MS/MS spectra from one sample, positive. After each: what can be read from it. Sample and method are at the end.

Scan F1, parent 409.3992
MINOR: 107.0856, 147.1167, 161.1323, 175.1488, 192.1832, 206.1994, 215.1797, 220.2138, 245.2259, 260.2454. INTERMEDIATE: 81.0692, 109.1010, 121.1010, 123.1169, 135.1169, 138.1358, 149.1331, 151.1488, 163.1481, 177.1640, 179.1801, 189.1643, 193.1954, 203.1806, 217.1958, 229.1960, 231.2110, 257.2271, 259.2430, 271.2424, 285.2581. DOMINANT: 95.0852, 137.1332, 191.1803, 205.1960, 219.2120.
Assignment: Small ions: 151.1488 C11H19+, 137.1332 C10H17+. Formula candidates: C27H53O2+ 0.30. RT 1110 s.

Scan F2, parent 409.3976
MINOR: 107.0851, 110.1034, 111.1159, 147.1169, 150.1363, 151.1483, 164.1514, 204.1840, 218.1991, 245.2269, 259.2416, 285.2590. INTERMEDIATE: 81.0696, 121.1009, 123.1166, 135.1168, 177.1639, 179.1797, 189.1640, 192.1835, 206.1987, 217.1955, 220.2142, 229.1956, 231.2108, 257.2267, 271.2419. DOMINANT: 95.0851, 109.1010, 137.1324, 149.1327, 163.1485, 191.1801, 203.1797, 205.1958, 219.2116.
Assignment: Small ions: 151.1483 C11H19+, 111.1159 C8H15+. RT 1116 s.

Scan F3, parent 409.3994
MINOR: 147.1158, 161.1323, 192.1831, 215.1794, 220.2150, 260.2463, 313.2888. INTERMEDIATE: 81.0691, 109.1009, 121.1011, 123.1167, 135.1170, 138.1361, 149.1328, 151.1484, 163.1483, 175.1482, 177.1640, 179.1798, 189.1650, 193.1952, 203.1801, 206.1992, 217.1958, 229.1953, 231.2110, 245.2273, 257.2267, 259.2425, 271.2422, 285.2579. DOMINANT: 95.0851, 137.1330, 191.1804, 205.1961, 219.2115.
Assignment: Small ions: 151.1484 C11H19+, 137.1330 C10H17+. Formula candidates: C27H53O2+ 0.29. RT 1112 s.

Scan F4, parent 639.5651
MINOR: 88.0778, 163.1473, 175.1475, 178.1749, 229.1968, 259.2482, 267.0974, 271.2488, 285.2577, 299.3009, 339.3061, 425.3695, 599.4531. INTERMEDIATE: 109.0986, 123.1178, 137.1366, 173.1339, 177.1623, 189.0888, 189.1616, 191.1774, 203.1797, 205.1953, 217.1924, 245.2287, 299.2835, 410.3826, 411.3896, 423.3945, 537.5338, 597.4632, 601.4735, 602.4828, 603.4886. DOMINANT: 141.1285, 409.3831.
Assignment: Small ions: 123.1178 C9H15+. RT 1106 s.

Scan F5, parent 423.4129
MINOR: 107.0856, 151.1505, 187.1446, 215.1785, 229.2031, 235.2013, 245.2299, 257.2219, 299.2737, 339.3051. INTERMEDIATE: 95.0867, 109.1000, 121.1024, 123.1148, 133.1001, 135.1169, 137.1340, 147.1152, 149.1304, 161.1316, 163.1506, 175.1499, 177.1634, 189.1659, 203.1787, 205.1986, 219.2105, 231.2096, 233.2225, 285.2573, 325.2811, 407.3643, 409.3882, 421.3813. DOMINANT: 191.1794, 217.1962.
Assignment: Small ions: 137.1340 C10H17+, 95.0867 C7H11+. RT 1110 s.

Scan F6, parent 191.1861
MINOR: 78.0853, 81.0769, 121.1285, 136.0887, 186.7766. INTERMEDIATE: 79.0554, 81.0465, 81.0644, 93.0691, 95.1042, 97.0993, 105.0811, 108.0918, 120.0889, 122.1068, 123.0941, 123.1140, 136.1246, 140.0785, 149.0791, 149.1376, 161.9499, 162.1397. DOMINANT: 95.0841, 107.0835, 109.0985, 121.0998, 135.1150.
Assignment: No annotation. RT 1114 s.

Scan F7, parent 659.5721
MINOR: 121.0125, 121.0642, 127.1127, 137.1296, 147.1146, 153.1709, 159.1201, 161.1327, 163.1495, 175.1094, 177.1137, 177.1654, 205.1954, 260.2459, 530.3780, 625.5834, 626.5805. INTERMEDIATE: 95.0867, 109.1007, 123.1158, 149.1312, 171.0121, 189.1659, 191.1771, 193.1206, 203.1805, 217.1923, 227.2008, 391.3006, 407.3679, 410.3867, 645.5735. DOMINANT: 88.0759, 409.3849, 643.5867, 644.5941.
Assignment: Small ions: 95.0867 C7H11+, 88.0759 C4H10NO+. RT 1105 s.

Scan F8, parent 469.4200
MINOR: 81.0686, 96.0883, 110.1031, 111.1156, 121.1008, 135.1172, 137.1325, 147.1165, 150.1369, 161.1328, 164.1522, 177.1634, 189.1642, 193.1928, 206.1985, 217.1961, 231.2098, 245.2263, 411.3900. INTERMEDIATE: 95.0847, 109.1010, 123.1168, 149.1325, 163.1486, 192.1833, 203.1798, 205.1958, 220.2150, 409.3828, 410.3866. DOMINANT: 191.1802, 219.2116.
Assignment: Small ions: 135.1172 C10H15+. RT 1109 s.

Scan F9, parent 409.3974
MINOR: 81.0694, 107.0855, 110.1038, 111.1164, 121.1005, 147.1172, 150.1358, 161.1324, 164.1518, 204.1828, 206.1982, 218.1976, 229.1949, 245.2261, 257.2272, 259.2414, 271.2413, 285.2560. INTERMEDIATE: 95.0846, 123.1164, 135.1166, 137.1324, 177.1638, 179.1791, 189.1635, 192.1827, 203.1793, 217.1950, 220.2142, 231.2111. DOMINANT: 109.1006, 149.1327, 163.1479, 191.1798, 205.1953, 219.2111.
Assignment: Small ions: 111.1164 C8H15+. RT 1097 s.

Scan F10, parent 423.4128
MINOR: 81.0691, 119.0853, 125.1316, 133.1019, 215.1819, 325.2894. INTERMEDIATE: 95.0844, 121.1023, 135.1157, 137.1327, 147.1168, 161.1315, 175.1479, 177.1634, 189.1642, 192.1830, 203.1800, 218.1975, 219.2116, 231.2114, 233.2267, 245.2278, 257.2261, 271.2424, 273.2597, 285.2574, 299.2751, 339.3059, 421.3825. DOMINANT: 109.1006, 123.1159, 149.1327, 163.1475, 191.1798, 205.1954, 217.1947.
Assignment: Small ions: 137.1327 C10H17+, 125.1316 C9H17+. RT 1108 s.

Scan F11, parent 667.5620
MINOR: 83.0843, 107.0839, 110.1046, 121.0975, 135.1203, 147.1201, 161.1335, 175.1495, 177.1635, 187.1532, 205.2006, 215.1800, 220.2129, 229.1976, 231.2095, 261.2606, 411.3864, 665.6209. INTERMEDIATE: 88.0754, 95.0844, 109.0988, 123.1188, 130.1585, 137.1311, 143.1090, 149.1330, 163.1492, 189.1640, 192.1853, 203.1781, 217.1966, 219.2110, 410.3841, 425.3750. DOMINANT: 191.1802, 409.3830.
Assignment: Best ion formula, uncertain: C44H75O4+. A better scan would help confirm this. RT 1104 s.
Peaks:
95.0844 C7H11+
107.0839 C8H11+
137.1311 C10H17+
161.1335 C12H17+
175.1495 C13H19+
177.1635 C13H21+
189.1640 C14H21+
203.1781 C15H23+
217.1966 C16H25+
219.2110 C16H27+
231.2095 C17H27+
409.3830 C30H49+
425.3750 C30H49O+

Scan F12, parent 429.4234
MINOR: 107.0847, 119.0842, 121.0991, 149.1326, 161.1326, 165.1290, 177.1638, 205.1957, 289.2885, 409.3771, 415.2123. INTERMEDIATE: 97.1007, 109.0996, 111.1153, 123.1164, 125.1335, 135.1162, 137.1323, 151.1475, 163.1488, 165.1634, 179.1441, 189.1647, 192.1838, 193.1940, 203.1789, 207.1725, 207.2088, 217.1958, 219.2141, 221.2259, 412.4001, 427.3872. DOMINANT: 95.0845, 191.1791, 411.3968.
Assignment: Small ions: 165.1290 C11H17O+, 125.1335 C9H17+, 111.1153 C8H15+, 97.1007 C7H13+. RT 1098 s.

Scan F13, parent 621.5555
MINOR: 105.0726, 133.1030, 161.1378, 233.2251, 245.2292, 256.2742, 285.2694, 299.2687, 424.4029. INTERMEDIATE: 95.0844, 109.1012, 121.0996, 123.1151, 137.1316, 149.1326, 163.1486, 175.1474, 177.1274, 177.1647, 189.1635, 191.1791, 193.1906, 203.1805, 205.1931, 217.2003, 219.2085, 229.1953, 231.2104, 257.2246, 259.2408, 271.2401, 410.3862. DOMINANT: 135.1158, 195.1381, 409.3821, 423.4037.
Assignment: Formula candidates: C38H73N2O4+ 0.13. RT 1099 s.

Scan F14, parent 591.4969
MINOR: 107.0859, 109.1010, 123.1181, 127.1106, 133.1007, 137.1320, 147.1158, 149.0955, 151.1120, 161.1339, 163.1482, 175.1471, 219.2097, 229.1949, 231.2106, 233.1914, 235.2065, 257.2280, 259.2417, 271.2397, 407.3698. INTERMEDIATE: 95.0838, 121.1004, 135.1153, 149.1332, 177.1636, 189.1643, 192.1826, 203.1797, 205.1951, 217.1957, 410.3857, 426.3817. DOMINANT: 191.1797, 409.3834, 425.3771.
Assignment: Small ions: 123.1181 C9H15+. RT 1105 s.

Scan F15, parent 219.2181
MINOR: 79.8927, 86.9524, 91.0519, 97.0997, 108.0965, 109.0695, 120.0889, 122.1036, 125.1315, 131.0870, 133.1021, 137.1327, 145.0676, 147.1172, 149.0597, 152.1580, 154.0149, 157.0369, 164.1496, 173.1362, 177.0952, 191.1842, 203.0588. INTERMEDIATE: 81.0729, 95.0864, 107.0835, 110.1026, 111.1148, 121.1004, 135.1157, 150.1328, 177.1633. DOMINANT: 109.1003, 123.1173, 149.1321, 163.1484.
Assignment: Unknown. RT 1111 s.

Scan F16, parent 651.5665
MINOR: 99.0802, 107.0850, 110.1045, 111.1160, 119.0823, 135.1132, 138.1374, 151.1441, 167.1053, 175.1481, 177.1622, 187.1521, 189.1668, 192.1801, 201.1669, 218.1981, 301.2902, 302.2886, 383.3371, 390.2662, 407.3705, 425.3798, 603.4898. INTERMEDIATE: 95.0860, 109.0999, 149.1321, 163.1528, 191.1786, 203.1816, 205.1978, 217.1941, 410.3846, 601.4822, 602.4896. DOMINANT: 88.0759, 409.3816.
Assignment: Small ions: 111.1160 C8H15+, 95.0860 C7H11+, 88.0759 C4H10NO+. RT 1101 s.

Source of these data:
Source: Euphorbia globosa
Instrument: Maxis II q-TOF
Study design: Untargeted LC-MS/MS profiling of various Euphorbia species and plant parts (stems, trunks, pools) with QC and solvent blank runs. The design compares species, with no intervention.
Preparation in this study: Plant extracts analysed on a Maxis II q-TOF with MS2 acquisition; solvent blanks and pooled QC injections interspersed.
Dataset: Various plant parts
